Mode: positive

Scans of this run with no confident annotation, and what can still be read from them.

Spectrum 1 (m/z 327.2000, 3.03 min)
**minor (below 20%)** 177.112 [C8H17O4+], 310.126, 327.199 [precursor]
**major (above 20% of base peak)** 89.060 [C4H9O2+], 133.086
ID: Likely heptaethylene glycol, OCCOCCOCCOCCOCCOCCOCCO or a close isomer (C14H30O8, [M+H]+). Confidence 0.70.
Possible structures for C14H30O8 [M+H]+ (probability): heptaethylene glycol, OCCOCCOCCOCCOCCOCCOCCO: 14%; none of these: 86%

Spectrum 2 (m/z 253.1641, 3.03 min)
**minor (below 20%)** 105.070 [C8H9+], 119.085 [C9H11+], 147.081, 147.101 [C7H15O3+], 161.096, 175.075, 189.090, 193.083, 207.102, 208.096, 217.084, 235.096, 235.109, 235.145, 236.091
**major (above 20% of base peak)** 89.060 [C4H9O2+], 103.075 [C5H11O2+], 133.086
ID: [M+H]+ of C11H24O6; a weak lead is 2,5,8,11,14-Pentaoxahexadecan-16-ol, COCCOCCOCCOCCOCCO or something close to it. Class: Organooxygen compounds. Confidence 0.55.
Possible structures for C11H24O6 [M+H]+ (probability): 2,5,8,11,14-Pentaoxahexadecan-16-ol, COCCOCCOCCOCCOCCO: 42%; none of these: 58%

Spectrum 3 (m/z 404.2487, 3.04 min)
**minor (below 20%)** 89.060 [C4H9O2+], 95.049 [C6H7O+], 113.059 [C6H9O2+], 131.070 [C6H11O3+], 133.086, 175.096 [C8H15O4+], 305.095, 323.105, 351.099, 351.193, 369.109
**major (above 20% of base peak)** 87.044 [C4H7O2+]
ID: Best ion formula, uncertain: C16H38NO10+. Another ion of the same compound would help confirm this. Confidence 0.80.

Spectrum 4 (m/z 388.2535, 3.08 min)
**minor (below 20%)** 87.044 [C4H7O2+], 131.070 [C6H11O3+], 177.112 [C8H17O4+ (*CCOCCOCCOCCO)], 289.109, 307.119, 335.115, 353.126
**major (above 20% of base peak)** 89.060 [C4H9O2+ (*CCOCCO)], 133.086, 371.227 [C16H35O9+]
ID: [M+NH4]+ of C16H34O9, probably Octaethylene glycol, OCCOCCOCCOCCOCCOCCOCCOCCO. Class: Organooxygen compounds. Confidence 0.87.
Possible structures for C16H34O9 [M+NH4]+ (probability): Octaethylene glycol, OCCOCCOCCOCCOCCOCCOCCOCCO: 87%; none of these: 13%

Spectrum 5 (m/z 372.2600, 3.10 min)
**minor (below 20%)** 87.044 [C4H7O2+], 99.044 [C5H7O2+], 103.075 [C5H11O2+], 131.070 [C6H11O3+], 133.086, 147.065 [C6H11O4+], 177.112 [C8H17O4+], 191.091 [C8H15O5+], 207.122, 235.117, 279.143, 291.122, 309.155, 319.117, 327.200 [C14H31O8+], 337.128
**major (above 20% of base peak)** 89.060 [C4H9O2+], 103.039 [C4H7O3+]
ID: Likely formula C16H34O8 ([M+NH4]+, ion C16H38NO8+). Confidence 0.80.
Possible structures for C16H34O8 [M+NH4]+ (probability): CCOCCOCCOCCOCCOCCOCCOCCO: 13%; none of these: 87%

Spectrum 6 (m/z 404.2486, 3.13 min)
**minor (below 20%)** 89.060 [C4H9O2+], 113.059 [C6H9O2+], 131.070 [C6H11O3+], 133.086, 175.096 [C8H15O4+], 195.122 [C8H19O5+], 305.103, 323.114, 351.109, 351.204, 369.120
**major (above 20% of base peak)** 87.044 [C4H7O2+]
ID: Best ion formula, uncertain: C16H38NO10+. Another ion of the same compound would help confirm this. Confidence 0.88.

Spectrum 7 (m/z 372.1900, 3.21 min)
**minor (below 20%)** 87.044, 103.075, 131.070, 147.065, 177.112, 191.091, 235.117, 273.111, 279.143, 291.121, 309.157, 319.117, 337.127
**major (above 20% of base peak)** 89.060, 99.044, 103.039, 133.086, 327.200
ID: Small ions: 147.065 C6H11O4+, 131.070 C6H11O3+, 103.075 C5H11O2+, 103.039 C4H7O3+, 99.044 C5H7O2+, 89.060 C4H9O2+, 87.044 C4H7O2+.

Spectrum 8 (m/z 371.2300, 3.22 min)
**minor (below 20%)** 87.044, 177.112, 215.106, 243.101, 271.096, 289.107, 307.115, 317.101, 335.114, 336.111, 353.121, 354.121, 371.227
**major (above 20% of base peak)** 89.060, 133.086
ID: Small ions: 89.060 C4H9O2+, 87.044 C4H7O2+.

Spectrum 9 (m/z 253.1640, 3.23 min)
**minor (below 20%)** 147.101 [C7H15O3+], 177.112 [C8H17O4+], 189.089
**major (above 20% of base peak)** 89.060 [C4H9O2+], 103.075 [C5H11O2+], 133.086
ID: [M+H]+ of C11H24O6; a weak lead is 2,5,8,11,14-Pentaoxahexadecan-16-ol, COCCOCCOCCOCCOCCO or something close to it. Class: Organooxygen compounds. Confidence 0.55.
Possible structures for C11H24O6 [M+H]+ (probability): 2,5,8,11,14-Pentaoxahexadecan-16-ol, COCCOCCOCCOCCOCCO: 21%; none of these: 79%

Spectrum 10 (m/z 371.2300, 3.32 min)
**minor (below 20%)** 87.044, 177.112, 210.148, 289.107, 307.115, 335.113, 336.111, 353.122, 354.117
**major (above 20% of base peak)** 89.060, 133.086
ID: Small ions: 89.060 C4H9O2+.

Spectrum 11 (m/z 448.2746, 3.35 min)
**minor (below 20%)** 95.049 [C6H7O+], 113.059 [C6H9O2+], 131.070 [C6H11O3+], 133.086, 175.096 [C8H15O4+], 219.122 [C10H19O5+]
**major (above 20% of base peak)** 87.044 [C4H7O2+], 89.060 [C4H9O2+]
ID: Best ion formula, uncertain: C18H42NO11+. Confidence 0.66.

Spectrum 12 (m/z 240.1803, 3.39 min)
**minor (below 20%)** 161.117 [C8H17O3+], 165.112 [C7H17O4+], 177.112 [C8H17O4+]
**major (above 20% of base peak)** 89.059 [C4H9O2+], 103.075 [C5H11O2+], 117.091 [C6H13O2+], 133.086, 147.101 [C7H15O3+], 223.154 [C10H23O5+]
ID: Tentatively Tetraglyme, COCCOCCOCCOCCOC (C10H22O5, [M+NH4]+). Class: Organooxygen compounds. Confidence 0.64.
Possible structures for C10H22O5 [M+NH4]+ (probability): Tetraglyme, COCCOCCOCCOCCOC: 64%; 2-[2-[2-(3-methoxypropoxy)ethoxy]ethoxy]ethanol, COCCCOCCOCCOCCO: 5%; OCCCOCCCOCCOCCO (in silico): 3%; none of these: 28%

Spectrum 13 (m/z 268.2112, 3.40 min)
**major (above 20% of base peak)** 87.044 [C4H7O2+], 89.060 [C4H9O2+], 99.044 [C5H7O2+], 103.039 [C4H7O3+], 103.075 [C5H11O2+], 117.054 [C5H9O3+], 131.070 [C6H11O3+], 147.101 [C7H15O3+], 222.111, 223.154 [C10H23O5+], 232.131, 233.082, 250.107, 250.144, 250.180, 250.216, 251.091, 251.138
ID: Likely formula C12H26O5 ([M+NH4]+, ion C12H30NO5+). A better scan would help confirm this. Confidence 0.80.

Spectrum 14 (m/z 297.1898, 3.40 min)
**minor (below 20%)** 87.044 [C4H7O2+], 159.080 [C11H11O+], 163.075 [C10H11O2+], 173.096, 191.106, 205.084, 215.106, 219.100, 233.080, 233.115, 234.112, 261.113, 279.088, 280.117
**major (above 20% of base peak)** 89.060 [C4H9O2+], 103.075 [C5H11O2+], 133.086, 279.129
ID: Likely formula C13H28O7 ([M+H]+, ion C13H29O7+). A better scan would help confirm this. Confidence 0.91.
Possible structures for C13H28O7 [M+H]+ (probability): hexaethylene glycol monomethyl ether, COCCOCCOCCOCCOCCOCCO: 36%; none of these: 64%

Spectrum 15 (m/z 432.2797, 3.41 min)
**minor (below 20%)** 87.044 [C4H7O2+], 103.039 [C4H7O3+], 131.070 [C6H11O3+], 379.138, 415.254
**major (above 20% of base peak)** 89.060 [C4H9O2+ (*CCOCCO)], 133.086, 177.112 [C8H17O4+ (*CCOCCOCCOCCO)]
ID: [M+NH4]+ of C18H38O10, probably Nonaethylene glycol, OCCOCCOCCOCCOCCOCCOCCOCCOCCO. Class: Organooxygen compounds. Confidence 0.86.
Possible structures for C18H38O10 [M+NH4]+ (probability): Nonaethylene glycol, OCCOCCOCCOCCOCCOCCOCCOCCOCCO: 86%; none of these: 14%

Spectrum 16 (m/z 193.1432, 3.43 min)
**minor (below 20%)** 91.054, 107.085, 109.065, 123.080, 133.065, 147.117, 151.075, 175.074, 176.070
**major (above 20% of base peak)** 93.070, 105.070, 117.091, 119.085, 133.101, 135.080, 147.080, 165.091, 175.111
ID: Likely formula C9H20O4 ([M+H]+, ion C9H21O4+). Some main peaks are unassigned, so the spectrum may be mixed.

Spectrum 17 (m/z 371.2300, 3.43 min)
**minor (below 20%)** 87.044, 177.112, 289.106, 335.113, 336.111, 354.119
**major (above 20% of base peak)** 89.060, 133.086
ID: Small ions: 89.060 C4H9O2+, 87.044 C4H7O2+.

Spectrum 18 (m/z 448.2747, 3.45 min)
**minor (below 20%)** 95.049 [C6H7O+], 113.059 [C6H9O2+], 131.070 [C6H11O3+], 133.086, 175.096 [C8H15O4+], 177.112 [C8H17O4+], 219.122 [C10H19O5+]
**major (above 20% of base peak)** 87.044 [C4H7O2+], 89.060 [C4H9O2+]
ID: Best ion formula, uncertain: C18H42NO11+. Confidence 0.66.

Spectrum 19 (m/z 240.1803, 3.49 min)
**minor (below 20%)** 135.101 [C6H15O3+], 161.117 [C8H17O3+], 177.112 [C8H17O4+], 179.127 [C8H19O4+]
**major (above 20% of base peak)** 89.059 [C4H9O2+], 117.091 [C6H13O2+], 133.086, 223.153 [C10H23O5+]
ID: Tentatively 3,6,9,12-Tetraoxatetradecan-1-ol, CCOCCOCCOCCOCCO (C10H22O5, [M+NH4]+). Class: Organooxygen compounds. Confidence 0.69.
Possible structures for C10H22O5 [M+NH4]+ (probability): 3,6,9,12-Tetraoxatetradecan-1-ol, CCOCCOCCOCCOCCO: 69%; none of these: 31%

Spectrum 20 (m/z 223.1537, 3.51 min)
**minor (below 20%)** 107.085 [C8H11+], 135.080 [C9H11O+], 149.096, 163.075, 163.111, 165.091, 177.090, 205.047, 205.085
**major (above 20% of base peak)** 89.060 [C4H9O2+], 117.091 [C6H13O2+], 133.086
ID: Tentatively 3,6,9,12-Tetraoxatetradecan-1-ol, CCOCCOCCOCCOCCO (C10H22O5, [M+H]+). Class: Organooxygen compounds. Confidence 0.57.
Possible structures for C10H22O5 [M+H]+ (probability): 3,6,9,12-Tetraoxatetradecan-1-ol, CCOCCOCCOCCOCCO: 57%; none of these: 43%

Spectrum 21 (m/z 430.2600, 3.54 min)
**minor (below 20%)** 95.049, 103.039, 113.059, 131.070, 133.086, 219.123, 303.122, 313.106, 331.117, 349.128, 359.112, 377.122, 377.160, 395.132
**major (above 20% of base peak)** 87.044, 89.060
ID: Small ions: 131.070 C6H11O3+, 113.059 C6H9O2+, 103.039 C4H7O3+, 95.049 C6H7O+, 89.060 C4H9O2+, 87.044 C4H7O2+.

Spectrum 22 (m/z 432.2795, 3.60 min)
**minor (below 20%)** 87.044 [C4H7O2+], 415.253 [C18H39O10+]
**major (above 20% of base peak)** 89.060 [C4H9O2+ (*CCOCCO)], 133.086, 177.112 [C8H17O4+ (*CCOCCOCCOCCO)]
ID: [M+NH4]+ of C18H38O10, probably Nonaethylene glycol, OCCOCCOCCOCCOCCOCCOCCOCCOCCO. Confidence 0.88.
Possible structures for C18H38O10 [M+NH4]+ (probability): Nonaethylene glycol, OCCOCCOCCOCCOCCOCCOCCOCCOCCO: 88%; none of these: 12%

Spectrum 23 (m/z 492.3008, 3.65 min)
**minor (below 20%)** 95.049 [C6H7O+], 113.059 [C6H9O2+], 131.070 [C6H11O3+], 133.086, 157.086 [C8H13O3+], 175.096 [C8H15O4+], 177.112 [C8H17O4+]
**major (above 20% of base peak)** 87.044 [C4H7O2+], 89.060 [C4H9O2+]
ID: [M+NH4]+ of C20H42O12; a weak lead is OCCOCCOCCOCCOCCOOCCOCCOCCOCCOCCO or something close to it. Class: Organooxygen compounds. Confidence 0.52.
Possible structures for C20H42O12 [M+NH4]+ (probability): OCCOCCOCCOCCOCCOOCCOCCOCCOCCOCCO: 20%; none of these: 80%

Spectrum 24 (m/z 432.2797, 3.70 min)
**minor (below 20%)** 87.044 [C4H7O2+], 177.112 [C8H17O4+ (*CCOCCOCCOCCO)], 415.253 [C18H39O10+]
**major (above 20% of base peak)** 89.060 [C4H9O2+ (*CCOCCO)], 133.086
ID: [M+NH4]+ of C18H38O10, probably Nonaethylene glycol, OCCOCCOCCOCCOCCOCCOCCOCCOCCO. Class: Organooxygen compounds. Confidence 0.88.
Possible structures for C18H38O10 [M+NH4]+ (probability): Nonaethylene glycol, OCCOCCOCCOCCOCCOCCOCCOCCOCCO: 88%; none of these: 12%

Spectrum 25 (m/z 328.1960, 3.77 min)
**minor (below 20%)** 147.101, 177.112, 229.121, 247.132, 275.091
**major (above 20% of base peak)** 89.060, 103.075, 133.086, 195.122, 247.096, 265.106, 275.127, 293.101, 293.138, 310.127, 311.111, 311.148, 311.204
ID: Composition C13H30NO8+; not identified further. A better scan would help confirm this.
